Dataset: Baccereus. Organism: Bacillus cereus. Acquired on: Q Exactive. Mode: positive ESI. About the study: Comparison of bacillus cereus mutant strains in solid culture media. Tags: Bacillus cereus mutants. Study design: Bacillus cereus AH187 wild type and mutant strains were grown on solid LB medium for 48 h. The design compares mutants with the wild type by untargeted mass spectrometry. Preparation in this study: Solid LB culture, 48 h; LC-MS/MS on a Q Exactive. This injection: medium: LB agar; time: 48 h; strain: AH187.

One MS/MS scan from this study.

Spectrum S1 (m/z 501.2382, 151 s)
# major
229.1548 [C11H21N2O3+]
# moderate
245.0956
# minor
273.0894 [C11H17N2O4S+]; 255.0797; 197.0919 [C9H13N2O3+]; 183.1492 [C10H19N2O+]; 130.0685 [C6H12NS+]; 114.0554; 104.0529 [C4H10NS+]; 86.0967 [C5H12N+]; 82.0653 [C5H8N+]
-> Tentative composition C22H37N4O7S+.
